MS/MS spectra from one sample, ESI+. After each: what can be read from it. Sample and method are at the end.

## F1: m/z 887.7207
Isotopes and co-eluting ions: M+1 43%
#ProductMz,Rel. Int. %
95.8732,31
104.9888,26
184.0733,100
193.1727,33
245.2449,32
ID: Likely formula C50H96NO8P ([M+NH4]+, ion C50H100N2O8P+). Retention 14.1 min. Energy setting: 30.
Peak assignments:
  184.0733 C5H15NO4P+

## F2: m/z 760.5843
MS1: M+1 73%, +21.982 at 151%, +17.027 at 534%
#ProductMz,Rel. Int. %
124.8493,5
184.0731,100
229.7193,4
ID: Likely formula C42H82NO8P ([M+H]+, ion C42H83NO8P+). Class: Glycerophospholipids. This scan alone may not settle the call. Retention 14.1 min. Energy setting: 30.
Peak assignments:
  184.0731 C5H15NO4P+

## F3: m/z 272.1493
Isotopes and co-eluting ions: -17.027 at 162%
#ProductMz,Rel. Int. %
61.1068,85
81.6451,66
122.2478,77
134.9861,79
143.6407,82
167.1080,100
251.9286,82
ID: Best ion formula, uncertain: C13H22NO5+. This scan alone may not settle the call. Much of the strong signal is not assigned to this ion. Retention 14.1 min. Energy setting: 30.

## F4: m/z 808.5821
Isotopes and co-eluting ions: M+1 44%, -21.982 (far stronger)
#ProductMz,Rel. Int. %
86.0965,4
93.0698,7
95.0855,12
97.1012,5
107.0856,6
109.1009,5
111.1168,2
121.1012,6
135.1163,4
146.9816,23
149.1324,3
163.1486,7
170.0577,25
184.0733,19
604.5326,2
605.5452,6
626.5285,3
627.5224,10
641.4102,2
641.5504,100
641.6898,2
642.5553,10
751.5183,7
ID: Best ion formula, uncertain: C44H84NNaO8P+. Class: Glycerophospholipids. This scan alone may not settle the call. Retention 14.1 min. Energy setting: 30.
Peak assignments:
  93.0698 C7H9+
  95.0855 C7H11+
  97.1012 C7H13+
  107.0856 C8H11+
  109.1009 C8H13+
  121.1012 C9H13+
  135.1163 C10H15+
  146.9816 C2H5NaO4P+
  163.1486 C12H19+
  605.5452 C37H74NaO4+
  641.5504 C42H73O4+ (C2H11NNaO4P lost)

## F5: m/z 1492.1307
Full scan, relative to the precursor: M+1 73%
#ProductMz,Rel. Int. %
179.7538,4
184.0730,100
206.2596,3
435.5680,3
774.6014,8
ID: A weak lead: PC 33:1, C41H80NO8P, [2M+H]+. This ion alone may not settle the call. Retention 14.1 min. Energy setting: 30.
Peak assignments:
  184.0730 C5H15NO4P+

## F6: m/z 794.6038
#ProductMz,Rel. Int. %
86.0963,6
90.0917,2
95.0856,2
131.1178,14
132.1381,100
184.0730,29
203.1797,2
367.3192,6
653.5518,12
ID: Likely formula C46H84NO7P ([M+H]+, ion C46H85NO7P+). Class: Glycerophospholipids. This scan alone may not settle the call. The spectrum may be mixed. Retention 14.2 min. Energy setting: 30.
Peak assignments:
  86.0963 C5H12N+
  132.1381 C7H18NO+
  184.0730 C5H15NO4P+
  367.3192 C23H43O3+

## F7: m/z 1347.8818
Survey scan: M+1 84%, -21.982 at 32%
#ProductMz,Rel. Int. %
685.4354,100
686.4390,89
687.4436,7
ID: Best ion formula, uncertain: C84H126NaO8P2+. This ion alone may not settle the call. Much of the strong signal is not assigned to this ion. Retention 14.2 min. Energy setting: 30.

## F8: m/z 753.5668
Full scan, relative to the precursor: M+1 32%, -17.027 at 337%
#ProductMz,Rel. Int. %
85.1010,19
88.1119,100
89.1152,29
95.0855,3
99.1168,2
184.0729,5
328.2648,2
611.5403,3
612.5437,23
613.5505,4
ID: Fragments with one fitting formula: 88.1119 C5H14N+, 85.1010 C6H13+. Retention 14.2 min. Energy setting: 30.

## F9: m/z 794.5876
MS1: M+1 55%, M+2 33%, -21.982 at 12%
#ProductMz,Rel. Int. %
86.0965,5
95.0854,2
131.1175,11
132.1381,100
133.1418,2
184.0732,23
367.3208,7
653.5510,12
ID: Fragments with one fitting formula: 132.1381 C7H18NO+, 131.1175 C6H15N2O+. Retention 14.2 min. Energy setting: 30.

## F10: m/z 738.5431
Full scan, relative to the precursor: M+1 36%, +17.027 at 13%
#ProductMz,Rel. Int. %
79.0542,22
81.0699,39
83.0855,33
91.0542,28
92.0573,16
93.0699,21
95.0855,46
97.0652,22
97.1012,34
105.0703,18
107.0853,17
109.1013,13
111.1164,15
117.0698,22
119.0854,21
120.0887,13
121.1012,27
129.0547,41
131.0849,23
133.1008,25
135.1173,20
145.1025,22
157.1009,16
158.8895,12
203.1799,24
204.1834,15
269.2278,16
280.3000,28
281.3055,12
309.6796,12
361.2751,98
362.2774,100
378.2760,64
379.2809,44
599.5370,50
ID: Best ion formula, uncertain: C42H77NO7P+. Class: Glycerophospholipids. Retention 14.2 min. Energy setting: 30.
Peak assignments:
  79.0542 C6H7+
  81.0699 C6H9+
  83.0855 C6H11+
  91.0542 C7H7+
  93.0699 C7H9+
  95.0855 C7H11+
  97.0652 C6H9O+
  97.1012 C7H13+
  105.0703 C8H9+
  107.0853 C8H11+
  109.1013 C8H13+
  111.1164 C8H15+
  117.0698 C9H9+
  119.0854 C9H11+
  121.1012 C9H13+
  129.0547 C6H9O3+
  131.0849 C10H11+
  133.1008 C10H13+
  135.1173 C10H15+
  157.1009 C12H13+
  203.1799 C15H23+
  280.3000 C19H38N+
  361.2751 C26H35N+•
  378.2760 C19H41NO4P+
  599.5370 C40H71O3+ (C2H6NO4P lost)

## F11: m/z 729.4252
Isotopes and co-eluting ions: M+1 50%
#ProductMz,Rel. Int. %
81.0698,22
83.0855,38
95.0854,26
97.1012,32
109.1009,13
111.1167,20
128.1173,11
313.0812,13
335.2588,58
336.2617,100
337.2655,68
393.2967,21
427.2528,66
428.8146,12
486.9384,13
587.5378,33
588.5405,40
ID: Fragments with one fitting formula: 111.1167 C8H15+, 109.1009 C8H13+, 97.1012 C7H13+, 95.0854 C7H11+, 83.0855 C6H11+, 81.0698 C6H9+. Retention 14.2 min. Energy setting: 30.

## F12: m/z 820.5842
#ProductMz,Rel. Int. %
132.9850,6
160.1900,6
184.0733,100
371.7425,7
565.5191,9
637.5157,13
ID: Best ion formula, uncertain: C45H84NNaO8P+. This ion alone may not settle the call. Retention 14.2 min. Energy setting: 30.
Peak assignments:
  565.5191 C36H69O4+

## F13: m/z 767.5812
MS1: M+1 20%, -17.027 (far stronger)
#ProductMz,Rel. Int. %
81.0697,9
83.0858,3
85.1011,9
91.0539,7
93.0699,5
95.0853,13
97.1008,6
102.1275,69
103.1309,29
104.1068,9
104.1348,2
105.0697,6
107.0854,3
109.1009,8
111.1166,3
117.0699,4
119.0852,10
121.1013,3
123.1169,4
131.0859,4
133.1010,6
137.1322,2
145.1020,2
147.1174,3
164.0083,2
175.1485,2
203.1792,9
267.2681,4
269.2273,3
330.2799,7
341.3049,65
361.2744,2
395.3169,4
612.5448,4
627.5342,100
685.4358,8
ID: Fragments with one fitting formula: 133.1010 C10H13+, 119.0852 C9H11+, 109.1009 C8H13+, 105.0697 C8H9+, 104.1068 C5H14NO+, 102.1275 C6H16N+, 97.1008 C7H13+, 95.0853 C7H11+, 91.0539 C7H7+, 85.1011 C6H13+, 81.0697 C6H9+. Retention 14.2 min. Energy setting: 30.

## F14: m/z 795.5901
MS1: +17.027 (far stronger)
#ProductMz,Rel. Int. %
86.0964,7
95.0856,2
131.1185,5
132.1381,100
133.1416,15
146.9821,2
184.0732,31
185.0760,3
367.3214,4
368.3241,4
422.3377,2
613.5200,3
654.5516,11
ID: Fragments with one fitting formula: 132.1381 C7H18NO+, 86.0964 C5H12N+. Retention 14.2 min. Energy setting: 30.

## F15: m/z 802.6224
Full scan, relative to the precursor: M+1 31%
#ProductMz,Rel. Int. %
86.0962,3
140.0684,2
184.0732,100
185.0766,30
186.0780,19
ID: Best ion formula, uncertain: C45H87NO8P+. Retention 14.2 min. Energy setting: 30.

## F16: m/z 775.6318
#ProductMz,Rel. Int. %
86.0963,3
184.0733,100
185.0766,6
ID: Likely the lipid SM 38:1;O3 (C43H88N2O7P, [M]+). The spectrum may be mixed. Retention 14.2 min. Energy setting: 30.
Peak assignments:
  184.0733 C5H15NO4P+

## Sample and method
Organism: Caenorhabditis elegans
Mass spectrometer: Thermo Orbitrap ID-X Tribrid
Study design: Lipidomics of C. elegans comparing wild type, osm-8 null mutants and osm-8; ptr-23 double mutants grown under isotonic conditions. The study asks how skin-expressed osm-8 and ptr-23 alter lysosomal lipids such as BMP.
Sample: method: positive mode lipidomics, C18; material: whole worms (day 1 adults); medium: NGM plates with OP50, 51 mM NaCl; genotype: wild type; time: day 1 adult
Data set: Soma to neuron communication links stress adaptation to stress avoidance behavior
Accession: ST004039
